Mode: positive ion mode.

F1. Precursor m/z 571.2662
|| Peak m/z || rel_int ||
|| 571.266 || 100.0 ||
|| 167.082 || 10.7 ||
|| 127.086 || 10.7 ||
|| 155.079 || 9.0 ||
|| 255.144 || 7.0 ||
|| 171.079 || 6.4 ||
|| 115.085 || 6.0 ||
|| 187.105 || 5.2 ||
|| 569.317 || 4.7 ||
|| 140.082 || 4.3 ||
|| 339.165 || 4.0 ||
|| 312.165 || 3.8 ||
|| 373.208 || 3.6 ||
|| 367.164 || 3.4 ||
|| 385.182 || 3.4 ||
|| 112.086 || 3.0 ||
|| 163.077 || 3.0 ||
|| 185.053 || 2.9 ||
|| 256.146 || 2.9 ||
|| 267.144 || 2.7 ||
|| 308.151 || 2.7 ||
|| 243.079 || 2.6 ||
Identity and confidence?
By mass alone: 115.085 C5H11N2O+. Formula: undetermined. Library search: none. Eluted at 1.3 min.

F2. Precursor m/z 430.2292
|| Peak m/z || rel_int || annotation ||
|| 302.169 || 100.0 || C13H24N3O5+ ||
|| 86.058 || 27.7 ||  ||
|| 171.074 || 16.6 || C5H9N5O2+• ||
|| 303.172 || 16.6 ||  ||
|| 272.155 || 7.4 || C7H22N5O6+ ||
|| 428.240 || 7.4 ||  ||
|| 189.128 || 6.9 || C13H17O+ ||
|| 143.080 || 6.3 || C6H11N2O2+ ||
|| 247.128 || 6.3 || C10H19N2O5+ ||
|| 242.121 || 5.7 ||  ||
|| 86.096 || 5.1 || C5H12N+ ||
|| 215.141 || 4.5 || C15H19O+ ||
|| 197.128 || 4.1 || C10H17N2O2+ ||
|| 84.079 || 3.8 ||  ||
|| 199.085 || 3.7 ||  ||
|| 255.146 || 3.5 ||  ||
|| 217.100 || 3.1 ||  ||
|| 87.061 || 2.8 ||  ||
|| 261.145 || 2.8 ||  ||
|| 412.204 || 2.7 ||  ||
|| 155.075 || 2.6 ||  ||
|| 296.202 || 2.5 ||  ||
Identity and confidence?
Ion C18H32N5O7+, likely [M+H]+ of C18H31N5O7; structure open. Likely class: Carboxylic acids and derivatives. This scan alone may not settle the call. Estimated probability 0.93. Eluted at 1.4 min.
Chance of each structure for C18H31N5O7 [M+H]+: CC(C)CC(NC(=O)CN)C(=O)N1CC(O)CC1C(=O)NCC(=O)NC(C)C(=O)O (in silico): 0.08 | CCC(C)C(NC(=O)CN)C(=O)N1CC(O)CC1C(=O)NCC(=O)NC(C)C(=O)O (in silico): 0.03 | none of these: 0.89

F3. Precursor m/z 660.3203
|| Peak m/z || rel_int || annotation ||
|| 373.206 || 100.0 ||  ||
|| 660.321 || 90.1 || precursor ||
|| 571.272 || 53.3 || C24H39N6O10+ ||
|| 171.075 || 35.9 || C7H11N2O3+ ||
|| 374.212 || 25.3 ||  ||
|| 86.096 || 17.6 || C5H12N+ ||
|| 86.058 || 15.0 ||  ||
|| 572.276 || 14.9 ||  ||
|| 143.079 || 14.5 ||  ||
|| 243.095 || 12.3 ||  ||
|| 159.076 || 12.0 || C6H11N2O3+ ||
|| 284.155 || 11.4 || C8H22N5O6+ ||
|| 143.117 || 10.8 || C7H15N2O+ ||
|| 102.053 || 8.7 ||  ||
|| 385.201 || 8.1 ||  ||
|| 203.132 || 7.9 ||  ||
|| 256.165 || 7.8 || C12H22N3O3+ ||
|| 419.191 || 7.8 ||  ||
|| 187.067 || 6.8 ||  ||
|| 288.119 || 6.4 ||  ||
|| 171.108 || 6.3 ||  ||
|| 512.258 || 6.3 ||  ||
Identity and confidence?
Ion C27H46N7O12+, likely [M+H]+ of C27H45N7O12; structure open. This scan alone may not settle the call. Estimated probability 0.89. Eluted at 1.3 min.

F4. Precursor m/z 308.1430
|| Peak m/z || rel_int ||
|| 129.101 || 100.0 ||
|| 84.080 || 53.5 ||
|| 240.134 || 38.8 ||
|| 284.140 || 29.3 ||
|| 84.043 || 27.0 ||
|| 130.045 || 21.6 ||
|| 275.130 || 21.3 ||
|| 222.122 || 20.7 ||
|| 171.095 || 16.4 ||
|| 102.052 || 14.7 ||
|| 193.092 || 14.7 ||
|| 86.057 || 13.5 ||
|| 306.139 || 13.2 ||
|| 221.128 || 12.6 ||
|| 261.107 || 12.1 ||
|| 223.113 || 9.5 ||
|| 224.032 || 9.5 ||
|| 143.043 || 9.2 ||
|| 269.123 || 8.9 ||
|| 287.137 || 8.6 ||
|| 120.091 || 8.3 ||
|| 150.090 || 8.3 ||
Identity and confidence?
By mass alone: 84.080 C5H10N+. Possible markers: 84.080 (lysine or pipecolate immonium). Formula: undetermined. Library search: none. Eluted at 1.4 min.

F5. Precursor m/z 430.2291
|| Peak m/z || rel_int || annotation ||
|| 302.170 || 100.0 || C13H24N3O5+ ||
|| 86.058 || 22.3 ||  ||
|| 143.079 || 16.6 ||  ||
|| 171.075 || 15.5 || C7H11N2O3+ ||
|| 169.131 || 10.9 ||  ||
|| 303.172 || 10.2 ||  ||
|| 272.160 || 9.0 || C12H22N3O4+ ||
|| 155.083 || 7.8 ||  ||
|| 329.181 || 7.7 || C14H25N4O5+ ||
|| 428.256 || 5.7 ||  ||
|| 197.125 || 5.4 || C5H17N4O4+ ||
|| 254.149 || 4.8 || C12H20N3O3+ ||
|| 189.120 || 4.6 ||  ||
|| 325.217 || 4.6 ||  ||
|| 353.217 || 3.9 ||  ||
|| 147.079 || 3.7 ||  ||
|| 129.065 || 3.6 ||  ||
|| 215.138 || 3.6 ||  ||
|| 261.123 || 3.5 ||  ||
|| 87.059 || 3.1 ||  ||
|| 284.160 || 3.1 ||  ||
|| 130.047 || 3.0 ||  ||
What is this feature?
Ion C18H32N5O7+, likely [M+H]+ of C18H31N5O7; structure open. Likely class: Carboxylic acids and derivatives. This scan alone may not settle the call. Estimated probability 0.92. Eluted at 1.4 min.
Chance of each structure for C18H31N5O7 [M+H]+: CC(C)CC(NC(=O)CN)C(=O)N1CC(O)CC1C(=O)NCC(=O)NC(C)C(=O)O (in silico): 0.08 | CCC(C)C(NC(=O)CN)C(=O)N1CC(O)CC1C(=O)NCC(=O)NC(C)C(=O)O (in silico): 0.03 | none of these: 0.89

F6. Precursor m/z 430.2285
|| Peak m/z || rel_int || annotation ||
|| 302.169 || 100.0 || C13H24N3O5+ ||
|| 303.175 || 30.5 ||  ||
|| 86.058 || 23.0 ||  ||
|| 272.161 || 19.4 || C12H22N3O4+ ||
|| 171.075 || 18.3 || C7H11N2O3+ ||
|| 428.251 || 14.5 ||  ||
|| 155.079 || 12.9 || C5H9N5O+• ||
|| 143.081 || 12.1 || C6H11N2O2+ ||
|| 127.086 || 12.0 || C6H11N2O+ ||
|| 197.126 || 11.5 || C8H15N5O+• ||
|| 169.134 || 10.4 || C9H17N2O+ ||
|| 325.225 || 10.2 || C16H29N4O3+ ||
|| 254.145 || 8.7 || C7H20N5O5+ ||
|| 273.160 || 7.1 || C16H21N2O2+ ||
|| 245.109 || 7.0 || C5H17N4O7+ ||
|| 129.102 || 6.0 || C6H13N2O+ ||
|| 255.154 || 5.6 || C9H23N2O6+ ||
|| 329.174 || 5.6 ||  ||
|| 183.111 || 4.5 || C9H15N2O2+ ||
|| 215.133 || 4.5 ||  ||
|| 353.215 || 4.4 ||  ||
|| 132.097 || 4.3 ||  ||
What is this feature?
Ion C18H32N5O7+, likely [M+H]+ of C18H31N5O7; structure open. Likely class: Carboxylic acids and derivatives. This scan alone may not settle the call. Estimated probability 0.92. Eluted at 1.4 min.
Chance of each structure for C18H31N5O7 [M+H]+: CC(C)CC(NC(=O)CN)C(=O)N1CC(O)CC1C(=O)NCC(=O)NC(C)C(=O)O (in silico): 0.08 | CCC(C)C(NC(=O)CN)C(=O)N1CC(O)CC1C(=O)NCC(=O)NC(C)C(=O)O (in silico): 0.03 | none of these: 0.89

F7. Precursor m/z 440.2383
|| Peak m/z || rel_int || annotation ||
|| 127.086 || 100.0 || C6H11N2O+ ||
|| 155.081 || 39.3 || C7H11N2O2+ ||
|| 86.058 || 34.8 ||  ||
|| 143.079 || 30.4 ||  ||
|| 156.084 || 29.2 || C8H14NS+ ||
|| 86.095 || 28.7 ||  ||
|| 308.140 || 26.3 ||  ||
|| 173.091 || 24.7 ||  ||
|| 358.163 || 19.0 || C24H24NS+ ||
|| 175.124 || 18.2 || C11H15N2+ ||
|| 183.147 || 17.8 ||  ||
|| 116.066 || 17.4 ||  ||
|| 261.065 || 17.4 ||  ||
|| 350.187 || 17.0 ||  ||
|| 354.121 || 17.0 ||  ||
|| 158.093 || 16.6 || C6H12N3O2+ ||
|| 411.726 || 16.6 ||  ||
|| 129.103 || 16.2 || C6H13N2O+ ||
|| 306.670 || 16.2 ||  ||
|| 278.160 || 15.8 ||  ||
|| 110.073 || 15.4 ||  ||
|| 181.095 || 15.4 || C9H13N2O2+ ||
Which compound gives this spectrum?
Ion formula probably C25H34N3O2S+. This scan alone may not settle the call. Estimated probability 0.52. Eluted at 1.3 min.

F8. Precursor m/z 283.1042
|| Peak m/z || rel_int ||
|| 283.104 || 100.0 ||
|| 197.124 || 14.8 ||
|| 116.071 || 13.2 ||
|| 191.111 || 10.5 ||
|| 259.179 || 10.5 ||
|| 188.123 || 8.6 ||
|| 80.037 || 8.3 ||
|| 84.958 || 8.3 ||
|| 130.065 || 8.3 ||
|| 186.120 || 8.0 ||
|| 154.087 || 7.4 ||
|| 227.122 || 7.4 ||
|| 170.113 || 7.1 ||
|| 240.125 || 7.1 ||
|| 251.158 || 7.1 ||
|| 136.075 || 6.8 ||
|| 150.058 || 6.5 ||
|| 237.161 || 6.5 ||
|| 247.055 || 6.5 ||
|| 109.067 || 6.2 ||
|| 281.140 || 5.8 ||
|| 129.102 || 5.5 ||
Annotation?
The ion is C14H16N2NaO3+. Another ion of the same compound would help confirm this. Eluted at 1.5 min.

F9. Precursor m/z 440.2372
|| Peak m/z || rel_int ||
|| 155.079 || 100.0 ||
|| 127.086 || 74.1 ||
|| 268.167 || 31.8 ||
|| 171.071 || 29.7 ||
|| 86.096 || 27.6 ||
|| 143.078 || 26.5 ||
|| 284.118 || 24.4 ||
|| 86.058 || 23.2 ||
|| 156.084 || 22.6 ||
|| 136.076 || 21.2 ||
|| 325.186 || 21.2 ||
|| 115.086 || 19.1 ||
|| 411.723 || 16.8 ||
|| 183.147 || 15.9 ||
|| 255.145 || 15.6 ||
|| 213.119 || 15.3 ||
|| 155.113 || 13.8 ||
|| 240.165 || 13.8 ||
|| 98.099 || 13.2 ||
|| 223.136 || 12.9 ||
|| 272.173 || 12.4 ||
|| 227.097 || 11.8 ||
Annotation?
By mass alone: 136.076 C8H10NO+, 115.086 C5H11N2O+, 86.096 C5H12N+. Possible markers: 136.076 (tyrosine immonium), 86.096 (leucine or isoleucine immonium). Formula: undetermined. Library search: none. Eluted at 1.4 min.

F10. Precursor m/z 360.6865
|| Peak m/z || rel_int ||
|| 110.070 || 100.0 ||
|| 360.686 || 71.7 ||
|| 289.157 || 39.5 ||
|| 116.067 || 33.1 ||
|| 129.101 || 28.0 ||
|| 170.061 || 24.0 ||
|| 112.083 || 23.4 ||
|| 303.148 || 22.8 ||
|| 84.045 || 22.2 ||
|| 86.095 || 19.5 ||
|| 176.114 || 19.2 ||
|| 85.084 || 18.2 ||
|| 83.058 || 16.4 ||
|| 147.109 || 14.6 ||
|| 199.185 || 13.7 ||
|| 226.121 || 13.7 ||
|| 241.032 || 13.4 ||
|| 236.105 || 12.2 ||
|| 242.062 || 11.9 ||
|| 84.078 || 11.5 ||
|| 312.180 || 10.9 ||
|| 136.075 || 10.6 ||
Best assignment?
By mass alone: 86.095 C5H12N+, 84.045 C4H6NO+. Possible markers: 86.095 (leucine or isoleucine immonium), 84.045 (glutamate or glutamine fragment). Formula: undetermined. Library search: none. Eluted at 1.3 min.

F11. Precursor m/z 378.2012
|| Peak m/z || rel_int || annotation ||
|| 136.074 || 100.0 || C8H10NO+ ||
|| 116.069 || 69.6 || C5H10NO2+ ||
|| 235.143 || 67.1 || C13H19N2O2+ ||
|| 263.137 || 36.0 || C14H19N2O3+ ||
|| 279.133 || 14.3 || C14H19N2O4+ ||
|| 236.144 || 11.3 ||  ||
|| 378.203 || 6.3 || precursor ||
|| 119.049 || 5.6 || C8H7O+ ||
|| 169.132 || 5.2 || C9H17N2O+ ||
|| 91.054 || 4.7 || C7H7+ ||
|| 197.128 || 4.4 || C10H17N2O2+ ||
|| 137.077 || 3.1 ||  ||
|| 173.094 || 2.9 ||  ||
|| 264.139 || 2.8 ||  ||
|| 281.145 || 2.5 ||  ||
|| 120.080 || 2.5 ||  ||
|| 280.137 || 2.3 ||  ||
|| 114.055 || 1.9 ||  ||
|| 117.071 || 1.7 ||  ||
|| 207.149 || 1.3 ||  ||
|| 187.078 || 1.2 ||  ||
|| 92.052 || 1.1 ||  ||
Identity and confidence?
Tentatively Tyr-Val-Pro, CC(C)C(NC(=O)C(N)Cc1ccc(O)cc1)C(=O)N1CCCC1C(=O)O or a related isomer (C19H27N3O5, [M+H]+). Estimated probability 0.52. Eluted at 1.4 min.
Chance of each structure for C19H27N3O5 [M+H]+: Val-Tyr-Pro, CC(C)C(N)C(=O)NC(Cc1ccc(O)cc1)C(=O)N1CCCC1C(=O)O: 0.27 | Tyr-Val-Pro, CC(C)C(NC(=O)C(N)Cc1ccc(O)cc1)C(=O)N1CCCC1C(=O)O: 0.20 | none of these: 0.53

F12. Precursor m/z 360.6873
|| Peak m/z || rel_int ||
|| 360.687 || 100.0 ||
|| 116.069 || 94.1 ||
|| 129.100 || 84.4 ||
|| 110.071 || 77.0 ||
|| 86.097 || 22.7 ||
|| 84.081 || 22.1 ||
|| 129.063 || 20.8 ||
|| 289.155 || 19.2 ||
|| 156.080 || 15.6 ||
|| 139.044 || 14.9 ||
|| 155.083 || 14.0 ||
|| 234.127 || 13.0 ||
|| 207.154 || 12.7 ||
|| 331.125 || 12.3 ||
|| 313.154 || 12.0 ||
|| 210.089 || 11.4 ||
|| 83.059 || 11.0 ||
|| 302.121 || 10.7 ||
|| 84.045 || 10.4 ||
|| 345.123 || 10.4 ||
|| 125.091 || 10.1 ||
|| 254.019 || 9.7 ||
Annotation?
By mass alone: 156.080 C11H10N+, 116.069 C5H10NO2+, 86.097 C5H12N+, 84.081 C5H10N+, 84.045 C4H6NO+. Possible markers: 86.097 (leucine or isoleucine immonium), 84.081 (lysine or pipecolate immonium). Formula: undetermined. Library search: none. Eluted at 1.3 min.

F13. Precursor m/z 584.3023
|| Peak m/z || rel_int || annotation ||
|| 584.303 || 100.0 || precursor ||
|| 127.085 || 38.9 || C6H11N2O+ ||
|| 155.080 || 28.6 || C5H9N5O+• ||
|| 438.238 || 19.8 || C23H30N6O3+• ||
|| 171.075 || 17.5 || C7H11N2O3+ ||
|| 430.230 || 13.2 ||  ||
|| 325.146 || 8.6 ||  ||
|| 439.235 || 8.1 ||  ||
|| 268.130 || 6.6 ||  ||
|| 410.237 || 5.9 ||  ||
|| 284.158 || 5.6 ||  ||
|| 195.146 || 5.5 || C6H19N4O3+ ||
|| 244.130 || 5.4 ||  ||
|| 143.114 || 4.3 ||  ||
|| 222.123 || 4.2 || C11H16N3O2+ ||
|| 260.159 || 4.1 ||  ||
|| 527.266 || 4.0 || C24H39N4O9+ ||
|| 566.285 || 4.0 ||  ||
|| 203.100 || 3.4 ||  ||
|| 86.092 || 3.2 ||  ||
|| 283.097 || 3.2 ||  ||
|| 84.079 || 3.2 ||  ||
What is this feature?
Ion C25H42N7O9+, likely [M+H]+ of C25H41N7O9; structure open. This scan alone may not settle the call. Estimated probability 0.75. Eluted at 1.4 min.

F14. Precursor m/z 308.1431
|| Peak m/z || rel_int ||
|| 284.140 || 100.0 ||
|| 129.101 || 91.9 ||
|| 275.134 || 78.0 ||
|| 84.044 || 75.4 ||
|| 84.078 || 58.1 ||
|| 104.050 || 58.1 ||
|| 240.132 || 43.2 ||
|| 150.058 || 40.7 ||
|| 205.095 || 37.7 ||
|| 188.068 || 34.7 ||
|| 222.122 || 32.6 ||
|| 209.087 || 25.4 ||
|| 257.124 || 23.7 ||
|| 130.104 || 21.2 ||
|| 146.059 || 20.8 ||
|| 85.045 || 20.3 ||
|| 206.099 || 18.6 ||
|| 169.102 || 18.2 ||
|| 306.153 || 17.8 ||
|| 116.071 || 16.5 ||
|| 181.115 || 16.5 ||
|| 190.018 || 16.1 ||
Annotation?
By mass alone: 169.102 C13H13+, 116.071 C5H10NO2+, 104.050 C7H6N+, 84.044 C4H6NO+. Possible markers: 84.044 (glutamate or glutamine fragment). Formula: undetermined. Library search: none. Eluted at 1.5 min.

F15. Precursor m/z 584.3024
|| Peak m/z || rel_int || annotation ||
|| 584.307 || 100.0 || precursor ||
|| 438.235 || 49.4 || C20H32N5O6+ ||
|| 127.085 || 43.5 ||  ||
|| 155.078 || 24.4 ||  ||
|| 430.231 || 17.3 ||  ||
|| 171.073 || 14.1 || C5H9N5O2+• ||
|| 410.232 || 9.6 || C14H32N7O7+ ||
|| 86.096 || 9.5 || C5H12N+ ||
|| 143.080 || 9.3 ||  ||
|| 156.082 || 7.7 ||  ||
|| 325.151 || 7.4 ||  ||
|| 327.108 || 6.4 || C15H19O8+ ||
|| 147.078 || 5.8 || C8H9N3+• ||
|| 268.129 || 5.5 ||  ||
|| 439.227 || 5.3 || C19H31N6O6+ ||
|| 217.108 || 5.1 ||  ||
|| 128.089 || 5.0 ||  ||
|| 284.160 || 4.6 ||  ||
|| 223.142 || 4.5 ||  ||
|| 251.099 || 4.4 ||  ||
|| 240.135 || 4.3 ||  ||
|| 431.230 || 4.1 || C22H31N4O5+ ||
Best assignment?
Ion C25H42N7O9+, likely [M+H]+ of C25H41N7O9; structure open. This scan alone may not settle the call. Estimated probability 0.75. Eluted at 1.4 min.

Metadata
Organism listed for the study: Homo sapiens
Mass spectrometer: maXis
Study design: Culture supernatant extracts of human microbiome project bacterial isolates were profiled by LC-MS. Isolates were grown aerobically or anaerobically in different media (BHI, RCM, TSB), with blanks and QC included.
Strain: Bacteroides sp. 2 1 16
Extract: SPE, 100% methanol elution
Setting: anaerobic
Material: culture supernatant
Medium: brain heart infusion broth
Method: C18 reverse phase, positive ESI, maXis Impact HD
Project: HMP cultures full set
